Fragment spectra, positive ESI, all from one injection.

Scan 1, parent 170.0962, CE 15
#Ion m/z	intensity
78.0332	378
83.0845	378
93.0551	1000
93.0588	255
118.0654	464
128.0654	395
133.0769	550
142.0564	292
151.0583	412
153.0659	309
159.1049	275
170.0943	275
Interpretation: The ion is C12H12N+. A better scan would help confirm this. Some main peaks are unassigned, so the spectrum may be mixed. Observed at 700 s.

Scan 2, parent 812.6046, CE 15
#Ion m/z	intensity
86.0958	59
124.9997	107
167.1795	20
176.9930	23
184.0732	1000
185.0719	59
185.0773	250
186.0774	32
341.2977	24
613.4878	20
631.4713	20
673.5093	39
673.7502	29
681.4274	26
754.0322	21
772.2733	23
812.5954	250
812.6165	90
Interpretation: Likely the lipid PC 38:4 (C46H84NO8P, [M+H]+). The selected precursor is its M+2 isotope peak. The spectrum may be mixed. Observed at 732 s.

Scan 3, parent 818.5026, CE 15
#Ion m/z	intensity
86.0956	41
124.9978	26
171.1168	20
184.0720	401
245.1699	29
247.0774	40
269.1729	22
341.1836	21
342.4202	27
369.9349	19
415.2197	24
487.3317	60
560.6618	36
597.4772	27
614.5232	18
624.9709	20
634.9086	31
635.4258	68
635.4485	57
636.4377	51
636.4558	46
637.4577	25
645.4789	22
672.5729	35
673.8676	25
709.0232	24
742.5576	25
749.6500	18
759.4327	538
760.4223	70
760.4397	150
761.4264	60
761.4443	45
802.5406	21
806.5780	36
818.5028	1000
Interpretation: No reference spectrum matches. No formula scored well. Neutral losses: C3H9N to 759.4327. Observed at 755 s.

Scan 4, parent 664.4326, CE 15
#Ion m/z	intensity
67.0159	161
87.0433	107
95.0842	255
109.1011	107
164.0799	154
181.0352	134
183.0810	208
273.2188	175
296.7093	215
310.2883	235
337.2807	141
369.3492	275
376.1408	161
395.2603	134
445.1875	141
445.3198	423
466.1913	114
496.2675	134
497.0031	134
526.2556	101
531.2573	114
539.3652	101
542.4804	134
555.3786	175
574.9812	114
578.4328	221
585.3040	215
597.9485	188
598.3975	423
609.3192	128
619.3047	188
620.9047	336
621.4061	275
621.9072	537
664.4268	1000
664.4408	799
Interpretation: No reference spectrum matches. No formula scored well. Observed at 679 s.

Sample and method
Acquired on: Waters SYNAPT G2-S
